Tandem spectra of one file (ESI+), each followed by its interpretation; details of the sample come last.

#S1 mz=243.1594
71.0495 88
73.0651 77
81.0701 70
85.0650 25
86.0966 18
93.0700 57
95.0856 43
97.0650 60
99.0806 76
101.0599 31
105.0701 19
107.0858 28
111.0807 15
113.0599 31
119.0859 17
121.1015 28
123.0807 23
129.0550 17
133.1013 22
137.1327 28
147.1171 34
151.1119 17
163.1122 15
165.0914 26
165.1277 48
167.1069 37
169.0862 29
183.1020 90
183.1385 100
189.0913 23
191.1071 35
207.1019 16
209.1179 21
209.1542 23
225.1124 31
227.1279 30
Losses from the precursor: C2H4O2 to 183.1385. By mass alone: 165.1277 C11H17O+, 151.1119 C10H15O+, 137.1327 C10H17+, 129.0550 C6H9O3+, 123.0807 C8H11O+, 121.1015 C9H13+, 113.0599 C6H9O2+, 111.0807 C7H11O+, 107.0858 C8H11+, 101.0599 C5H9O2+, 99.0806 C6H11O+, 97.0650 C6H9O+, 95.0856 C7H11+, 93.0700 C7H9+, 86.0966 C5H12N+, 85.0650 C5H9O+, 81.0701 C6H9+, 73.0651 C4H9O+, 71.0495 C4H7O+. Formula: undetermined. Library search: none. Observed at 184 s.

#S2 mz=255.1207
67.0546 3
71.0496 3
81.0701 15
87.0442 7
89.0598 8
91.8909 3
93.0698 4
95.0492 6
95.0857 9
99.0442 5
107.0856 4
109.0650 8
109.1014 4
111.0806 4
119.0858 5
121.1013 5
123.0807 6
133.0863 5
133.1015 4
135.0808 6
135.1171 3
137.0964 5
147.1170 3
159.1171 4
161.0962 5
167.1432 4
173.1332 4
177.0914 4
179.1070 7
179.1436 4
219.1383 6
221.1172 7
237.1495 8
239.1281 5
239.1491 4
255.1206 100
Likely formula C11H20O5 ([M+Na]+, ion C11H20NaO5+). Confidence 0.72. Observed at 179 s.
Peaks:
67.0546: C5H7+
71.0496: C4H7O+
81.0701: C6H9+
87.0442: C4H7O2+
89.0598: C4H9O2+
93.0698: C7H9+
95.0492: C6H7O+
95.0857: C7H11+
99.0442: C5H7O2+
107.0856: C8H11+
109.0650: C7H9O+
109.1014: C8H13+
111.0806: C7H11O+
119.0858: C9H11+
121.1013: C9H13+
123.0807: C8H11O+
133.0863: C6H13O3+
133.1015: C10H13+
135.0808: C9H11O+
135.1171: C10H15+
137.0964: C9H13O+
161.0962: C11H13O+ (H7NaO4 lost)
177.0914: C11H13O2+ (H7NaO3 lost)
179.1070: C11H15O2+ (H5NaO3 lost)
255.1206: C11H20NaO5+ (precursor)

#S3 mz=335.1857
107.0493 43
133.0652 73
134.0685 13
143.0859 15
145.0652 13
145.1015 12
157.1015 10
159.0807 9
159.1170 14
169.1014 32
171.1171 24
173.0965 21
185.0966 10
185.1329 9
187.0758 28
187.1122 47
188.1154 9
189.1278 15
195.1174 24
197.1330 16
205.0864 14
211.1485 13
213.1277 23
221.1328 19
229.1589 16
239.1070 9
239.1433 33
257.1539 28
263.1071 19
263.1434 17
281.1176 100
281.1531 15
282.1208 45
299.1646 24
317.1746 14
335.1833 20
Likely formula C19H26O5 ([M+H]+, ion C19H27O5+). Confidence 0.73. Observed at 182 s.
Peaks:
107.0493: C7H7O+
133.0652: C9H9O+
143.0859: C11H11+
145.0652: C10H9O+
145.1015: C11H13+
157.1015: C12H13+
159.0807: C11H11O+
159.1170: C12H15+
169.1014: C13H13+
171.1171: C13H15+
173.0965: C12H13O+
185.0966: C13H13O+
185.1329: C14H17+
187.0758: C12H11O2+
187.1122: C13H15O+
189.1278: C13H17O+
197.1330: C15H17+
205.0864: C12H13O3+
211.1485: C16H19+
213.1277: C15H17O+
221.1328: C17H17+
229.1589: C16H21O+
239.1070: C16H15O2+ (C3H12O3 lost)
239.1433: C17H19O+ (C2H8O4 lost)
257.1539: C17H21O2+ (C2H6O3 lost)
263.1434: C19H19O+ (H8O4 lost)
281.1531: C19H21O2+ (3 H2O lost)
299.1646: C19H23O3+ (2 H2O lost)
317.1746: C19H25O4+ (H2O lost)
335.1833: C19H27O5+ (precursor)

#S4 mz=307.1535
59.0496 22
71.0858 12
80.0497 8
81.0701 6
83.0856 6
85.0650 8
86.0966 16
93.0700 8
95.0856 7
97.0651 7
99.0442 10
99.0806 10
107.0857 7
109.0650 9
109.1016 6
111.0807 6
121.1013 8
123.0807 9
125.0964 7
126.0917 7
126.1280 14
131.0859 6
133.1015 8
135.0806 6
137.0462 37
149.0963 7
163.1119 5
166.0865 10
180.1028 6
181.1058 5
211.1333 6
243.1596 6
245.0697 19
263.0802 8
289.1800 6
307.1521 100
By mass alone: 163.1119 C11H15O+, 149.0963 C10H13O+, 137.0462 C5H5N4O+, 135.0806 C9H11O+, 133.1015 C10H13+, 131.0859 C10H11+, 126.1280 C8H16N+, 126.0917 C7H12NO+, 125.0964 C8H13O+, 123.0807 C8H11O+, 121.1013 C9H13+, 111.0807 C7H11O+, 109.1016 C8H13+, 109.0650 C7H9O+, 107.0857 C8H11+, 99.0806 C6H11O+, 99.0442 C5H7O2+, 97.0651 C6H9O+, 95.0856 C7H11+, 93.0700 C7H9+, 86.0966 C5H12N+, 85.0650 C5H9O+, 83.0856 C6H11+, 81.0701 C6H9+, 80.0497 C5H6N+, 71.0858 C5H11+, 59.0496 C3H7O+. Formula: undetermined. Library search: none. Observed at 185 s.

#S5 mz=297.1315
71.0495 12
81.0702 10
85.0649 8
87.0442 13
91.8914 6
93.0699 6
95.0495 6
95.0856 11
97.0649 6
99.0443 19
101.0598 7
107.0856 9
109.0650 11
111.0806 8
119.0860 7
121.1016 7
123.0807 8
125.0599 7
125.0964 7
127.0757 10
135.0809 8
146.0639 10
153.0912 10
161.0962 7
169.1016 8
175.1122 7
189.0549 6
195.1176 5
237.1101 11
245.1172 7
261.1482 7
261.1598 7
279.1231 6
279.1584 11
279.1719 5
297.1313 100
Losses from the precursor: C2H4O2 to 237.1101. By mass alone: 169.1016 C13H13+, 135.0809 C9H11O+, 127.0757 C7H11O2+, 125.0964 C8H13O+, 125.0599 C7H9O2+, 123.0807 C8H11O+, 121.1016 C9H13+, 119.0860 C9H11+, 111.0806 C7H11O+, 109.0650 C7H9O+, 107.0856 C8H11+, 101.0598 C5H9O2+, 99.0443 C5H7O2+, 97.0649 C6H9O+, 95.0856 C7H11+, 95.0495 C6H7O+, 93.0699 C7H9+, 87.0442 C4H7O2+, 85.0649 C5H9O+, 81.0702 C6H9+, 71.0495 C4H7O+. Formula: undetermined. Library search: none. Observed at 180 s.

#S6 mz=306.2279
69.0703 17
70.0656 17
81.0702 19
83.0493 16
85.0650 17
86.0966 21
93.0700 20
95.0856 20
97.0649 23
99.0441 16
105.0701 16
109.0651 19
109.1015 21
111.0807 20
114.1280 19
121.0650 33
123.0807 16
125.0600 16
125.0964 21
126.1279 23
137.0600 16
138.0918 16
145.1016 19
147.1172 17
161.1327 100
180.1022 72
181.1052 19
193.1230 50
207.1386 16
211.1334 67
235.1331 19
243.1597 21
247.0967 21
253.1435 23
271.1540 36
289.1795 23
By mass alone: 126.1279 C8H16N+, 114.1280 C7H16N+, 105.0701 C8H9+, 99.0441 C5H7O2+, 97.0649 C6H9O+, 95.0856 C7H11+, 93.0700 C7H9+, 86.0966 C5H12N+, 85.0650 C5H9O+, 83.0493 C5H7O+, 81.0702 C6H9+, 70.0656 C4H8N+, 69.0703 C5H9+. Tentative formulas, best first: C15H32NO5+ (74% of fragment height). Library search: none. Observed at 182 s.

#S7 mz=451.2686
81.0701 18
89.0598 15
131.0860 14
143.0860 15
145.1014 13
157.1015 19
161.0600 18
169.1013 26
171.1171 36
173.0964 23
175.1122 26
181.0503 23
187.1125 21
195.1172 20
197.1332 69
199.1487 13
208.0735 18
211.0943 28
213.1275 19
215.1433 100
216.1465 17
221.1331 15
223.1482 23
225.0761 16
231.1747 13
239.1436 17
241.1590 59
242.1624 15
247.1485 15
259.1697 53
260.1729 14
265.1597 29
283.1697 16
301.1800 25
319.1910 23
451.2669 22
By mass alone: 171.1171 C13H15+, 169.1013 C13H13+, 157.1015 C12H13+, 145.1014 C11H13+, 143.0860 C11H11+, 131.0860 C10H11+, 89.0598 C4H9O2+, 81.0701 C6H9+. Formula: undetermined. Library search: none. Observed at 183 s.

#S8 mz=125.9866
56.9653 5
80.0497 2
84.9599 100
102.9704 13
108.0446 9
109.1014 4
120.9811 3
Reads as calcium adduct ion (CaC3H4NO2+). Confidence 0.65. Observed at 176 s.

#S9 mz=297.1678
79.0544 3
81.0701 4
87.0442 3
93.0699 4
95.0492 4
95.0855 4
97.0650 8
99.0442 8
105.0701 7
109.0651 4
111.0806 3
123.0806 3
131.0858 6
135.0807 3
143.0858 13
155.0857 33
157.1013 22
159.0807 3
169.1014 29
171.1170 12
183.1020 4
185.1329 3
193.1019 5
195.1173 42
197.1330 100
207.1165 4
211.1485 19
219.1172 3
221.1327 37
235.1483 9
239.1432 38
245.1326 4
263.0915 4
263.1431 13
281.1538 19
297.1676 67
Best ion formula, uncertain: C14H26NaO5+. This spectrum alone may not be enough to confirm it. Much of the strong signal is not assigned to this ion. Observed at 181 s.

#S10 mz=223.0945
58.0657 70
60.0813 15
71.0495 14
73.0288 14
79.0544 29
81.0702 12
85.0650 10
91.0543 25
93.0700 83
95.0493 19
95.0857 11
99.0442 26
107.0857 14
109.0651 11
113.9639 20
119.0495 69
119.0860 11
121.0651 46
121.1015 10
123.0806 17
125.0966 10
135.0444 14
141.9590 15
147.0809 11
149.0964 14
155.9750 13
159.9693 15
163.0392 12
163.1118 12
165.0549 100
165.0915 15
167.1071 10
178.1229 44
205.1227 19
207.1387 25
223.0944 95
Likely formula C10H16O4 ([M+Na]+, ion C10H16NaO4+). Confidence 0.73. Observed at 176 s.
Peaks:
71.0495: C4H7O+
73.0288: C3H5O2+
79.0544: C6H7+
81.0702: C6H9+
85.0650: C5H9O+
91.0543: C7H7+
93.0700: C7H9+
95.0493: C6H7O+
95.0857: C7H11+
99.0442: C5H7O2+
107.0857: C8H11+
109.0651: C7H9O+
119.0495: C8H7O+
119.0860: C9H11+
121.0651: C8H9O+
121.1015: C9H13+
123.0806: C8H11O+
125.0966: C8H13O+ (C2H3NaO3 lost)
135.0444: C8H7O2+ (C2H9NaO2 lost)
147.0809: C10H11O+ (H5NaO3 lost)
149.0964: C10H13O+ (H3NaO3 lost)
165.0915: C10H13O2+ (H3NaO2 lost)
223.0944: C10H16NaO4+ (precursor)
Structure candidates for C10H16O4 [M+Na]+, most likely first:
Camphoric acid, CC1(C(=O)O)CCC(C(=O)O)C1(C)C: 30%
not listed: 70%

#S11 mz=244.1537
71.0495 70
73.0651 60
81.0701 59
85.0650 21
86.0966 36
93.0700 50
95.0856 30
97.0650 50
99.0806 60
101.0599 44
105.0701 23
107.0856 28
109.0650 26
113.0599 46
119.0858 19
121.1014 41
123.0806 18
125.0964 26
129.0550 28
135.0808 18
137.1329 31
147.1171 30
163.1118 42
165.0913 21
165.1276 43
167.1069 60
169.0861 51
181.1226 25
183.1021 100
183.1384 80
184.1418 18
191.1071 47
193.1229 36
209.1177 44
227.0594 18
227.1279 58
Best ion formula, uncertain: C12H22NO4+. Confidence 0.78. Observed at 183 s.
Peaks:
71.0495: C4H7O+
73.0651: C4H9O+
81.0701: C6H9+
85.0650: C5H9O+
93.0700: C7H9+
95.0856: C7H11+
97.0650: C6H9O+
99.0806: C6H11O+
101.0599: C5H9O2+
105.0701: C8H9+
107.0856: C8H11+
109.0650: C7H9O+
113.0599: C6H9O2+
119.0858: C9H11+
121.1014: C9H13+
123.0806: C8H11O+
125.0964: C8H13O+
129.0550: C6H9O3+
135.0808: C9H11O+
137.1329: C10H17+
147.1171: C11H15+ (CH7NO4 lost)
163.1118: C11H15O+ (CH7NO3 lost)
165.0913: C10H13O2+ (C2H9NO2 lost)
165.1276: C11H17O+ (CH5NO3 lost)
167.1069: C10H15O2+ (C2H7NO2 lost)
169.0861: C9H13O3+ (C3H9NO lost)
181.1226: C11H17O2+ (CH5NO2 lost)
183.1021: C10H15O3+ (C2H7NO lost)
183.1384: C11H19O2+ (CH3NO2 lost)
191.1071: C12H15O2+ (2 H2O + NH3 lost)
209.1177: C12H17O3+ (H2O + NH3 lost)
227.1279: C12H19O4+ (NH3 lost)

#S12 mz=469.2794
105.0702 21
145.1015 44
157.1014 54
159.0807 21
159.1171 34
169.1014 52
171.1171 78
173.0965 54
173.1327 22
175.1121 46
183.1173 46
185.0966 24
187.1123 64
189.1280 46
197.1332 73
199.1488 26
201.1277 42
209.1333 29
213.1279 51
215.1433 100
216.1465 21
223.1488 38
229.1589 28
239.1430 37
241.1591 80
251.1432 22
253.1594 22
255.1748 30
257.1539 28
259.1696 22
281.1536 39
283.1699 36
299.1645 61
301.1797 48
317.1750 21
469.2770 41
By mass alone: 173.1327 C13H17+, 171.1171 C13H15+, 169.1014 C13H13+, 159.1171 C12H15+, 157.1014 C12H13+, 145.1015 C11H13+, 105.0702 C8H9+. Formula: undetermined. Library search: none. Observed at 175 s.

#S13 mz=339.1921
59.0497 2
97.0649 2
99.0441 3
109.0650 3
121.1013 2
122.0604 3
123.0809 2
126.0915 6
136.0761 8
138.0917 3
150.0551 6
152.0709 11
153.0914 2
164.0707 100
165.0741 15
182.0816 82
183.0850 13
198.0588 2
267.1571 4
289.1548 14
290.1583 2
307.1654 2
By mass alone: 152.0709 C8H10NO2+, 136.0761 C8H10NO+, 126.0915 C7H12NO+. Tentative formulas, best first: C17H27N2O5+ (82% of fragment height). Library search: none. Observed at 184 s.

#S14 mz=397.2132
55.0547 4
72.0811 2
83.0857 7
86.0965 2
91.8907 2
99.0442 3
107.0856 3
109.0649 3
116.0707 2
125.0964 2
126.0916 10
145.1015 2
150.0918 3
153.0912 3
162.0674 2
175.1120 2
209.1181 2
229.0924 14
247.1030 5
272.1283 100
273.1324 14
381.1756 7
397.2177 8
Best ion formula, uncertain: C23H29N2O4+. Confidence 0.67. Observed at 183 s.
Peaks:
55.0547: C4H7+
83.0857: C6H11+
126.0916: C7H12NO+
272.1283: C16H18NO3+

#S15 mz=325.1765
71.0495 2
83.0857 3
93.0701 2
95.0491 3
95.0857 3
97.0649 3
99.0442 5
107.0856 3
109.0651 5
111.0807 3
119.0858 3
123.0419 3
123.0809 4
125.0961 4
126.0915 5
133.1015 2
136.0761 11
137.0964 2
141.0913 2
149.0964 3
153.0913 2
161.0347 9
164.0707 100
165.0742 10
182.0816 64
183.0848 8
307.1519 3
Best ion formula, uncertain: C16H25N2O5+. This spectrum alone may not be enough to confirm it. Confidence 0.64. Observed at 176 s.
Peaks:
99.0442: C5H7O2+
109.0651: C7H9O+
125.0961: C8H13O+
126.0915: C7H12NO+
136.0761: C8H10NO+
161.0347: C8H5N2O2+
164.0707: C9H10NO2+
182.0816: C9H12NO3+

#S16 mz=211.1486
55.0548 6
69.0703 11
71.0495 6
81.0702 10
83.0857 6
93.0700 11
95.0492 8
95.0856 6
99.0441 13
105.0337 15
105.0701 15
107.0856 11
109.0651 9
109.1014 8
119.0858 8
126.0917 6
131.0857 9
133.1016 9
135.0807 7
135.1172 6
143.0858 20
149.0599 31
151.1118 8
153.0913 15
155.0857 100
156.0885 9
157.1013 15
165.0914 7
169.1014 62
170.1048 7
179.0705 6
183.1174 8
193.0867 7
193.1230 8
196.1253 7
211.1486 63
Best ion formula, uncertain: C16H19+. Confidence 0.81. Observed at 184 s.
Peaks:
55.0548: C4H7+
69.0703: C5H9+
81.0702: C6H9+
83.0857: C6H11+
93.0700: C7H9+
95.0856: C7H11+
105.0701: C8H9+
107.0856: C8H11+
109.1014: C8H13+
119.0858: C9H11+ (C7H8 lost)
131.0857: C10H11+ (C6H8 lost)
133.1016: C10H13+ (C6H6 lost)
135.1172: C10H15+ (C6H4 lost)
143.0858: C11H11+ (C5H8 lost)
155.0857: C12H11+ (C4H8 lost)
157.1013: C12H13+ (C4H6 lost)
169.1014: C13H13+ (C3H6 lost)
183.1174: C14H15+ (C2H4 lost)
211.1486: C16H19+ (precursor)

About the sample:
Source: Homo sapiens
Instrument: Q Exactive
Study design: Untargeted LC-MS metabolomics of human stool samples from an Alzheimer's disease research center cohort.
Material: stool
Data set: U19 Stanford ADRC Samples
